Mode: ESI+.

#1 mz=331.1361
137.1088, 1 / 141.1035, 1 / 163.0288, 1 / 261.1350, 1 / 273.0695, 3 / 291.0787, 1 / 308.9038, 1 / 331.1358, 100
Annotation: Ion formula probably C13H24NaO8+. This ion alone may not settle the call. Elutes at 1.8 min.

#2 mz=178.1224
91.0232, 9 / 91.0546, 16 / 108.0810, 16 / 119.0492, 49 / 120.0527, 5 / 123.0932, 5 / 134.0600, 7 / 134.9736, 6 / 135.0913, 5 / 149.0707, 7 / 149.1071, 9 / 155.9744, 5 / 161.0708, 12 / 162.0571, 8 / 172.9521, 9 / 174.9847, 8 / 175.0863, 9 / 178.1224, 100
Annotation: Ion C11H16NO+, likely [M+H]+ of C11H15NO; structure open. Elutes at 1.8 min.

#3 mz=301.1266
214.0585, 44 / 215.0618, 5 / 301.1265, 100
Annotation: Ion C13H18N4NaO3+, likely [M+Na]+ of C13H18N4O3; structure open. This ion alone may not settle the call. (p = 0.74). Elutes at 1.9 min.
Fragment ions: 214.0585 C9H9N3NaO2+; 301.1265 C13H18N4NaO3+ (precursor)

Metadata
Organism: Homo sapiens
Acquired on: Q Exactive
Preparation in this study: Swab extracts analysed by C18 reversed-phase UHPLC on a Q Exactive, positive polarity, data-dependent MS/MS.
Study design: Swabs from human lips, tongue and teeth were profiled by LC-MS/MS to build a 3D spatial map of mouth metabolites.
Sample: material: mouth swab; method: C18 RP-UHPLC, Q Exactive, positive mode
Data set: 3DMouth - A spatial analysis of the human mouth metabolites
